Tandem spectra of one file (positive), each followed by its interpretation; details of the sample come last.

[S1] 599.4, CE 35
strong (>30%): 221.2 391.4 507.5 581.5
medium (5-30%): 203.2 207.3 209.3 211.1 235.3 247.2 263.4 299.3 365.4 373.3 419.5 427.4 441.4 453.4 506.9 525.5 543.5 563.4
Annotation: Best ion formula, uncertain: C40H55O4+. The call may need more than this one scan. tR 40.5 min.

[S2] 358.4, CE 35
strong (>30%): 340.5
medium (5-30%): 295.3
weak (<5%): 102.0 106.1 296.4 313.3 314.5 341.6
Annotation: Best ion formula, uncertain: C22H48NO2+. The call may need more than this one scan. tR 41.3 min.

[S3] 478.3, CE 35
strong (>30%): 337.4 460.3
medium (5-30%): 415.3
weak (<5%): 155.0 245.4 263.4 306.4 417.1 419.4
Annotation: Best ion formula, uncertain: C23H45NO7P+. The call may need more than this one scan. (p = 0.77). tR 41.6 min.

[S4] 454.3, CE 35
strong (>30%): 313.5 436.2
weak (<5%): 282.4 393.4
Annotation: Best ion formula, uncertain: C21H45NO7P+. The call may need more than this one scan. tR 44.1 min.

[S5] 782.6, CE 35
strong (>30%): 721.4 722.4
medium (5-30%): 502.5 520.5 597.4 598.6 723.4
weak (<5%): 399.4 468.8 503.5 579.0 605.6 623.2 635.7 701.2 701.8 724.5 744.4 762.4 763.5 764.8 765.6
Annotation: Best ion formula, uncertain: C44H81NO8P+. The call may need more than this one scan. tR 46.7 min.

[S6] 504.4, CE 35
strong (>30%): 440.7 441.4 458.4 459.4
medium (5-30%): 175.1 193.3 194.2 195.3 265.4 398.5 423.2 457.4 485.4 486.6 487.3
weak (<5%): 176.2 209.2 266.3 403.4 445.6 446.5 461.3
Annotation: Best ion formula, uncertain: C31H54NO4+. The call may need more than this one scan. tR 50.6 min.

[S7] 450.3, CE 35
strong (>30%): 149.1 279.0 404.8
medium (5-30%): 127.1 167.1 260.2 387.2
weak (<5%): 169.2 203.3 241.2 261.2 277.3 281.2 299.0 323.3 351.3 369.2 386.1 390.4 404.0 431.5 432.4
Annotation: Best ion formula, uncertain: C26H44NO5+. The call may need more than this one scan. tR 51.5 min.

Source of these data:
Listed for the study as a whole: Medicago truncatula, blank sample
Instrument: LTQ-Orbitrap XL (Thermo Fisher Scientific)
Run details: treatment: Unlabeled; cultivar: Jemalong A17; organism: Medicago truncatula
Dataset: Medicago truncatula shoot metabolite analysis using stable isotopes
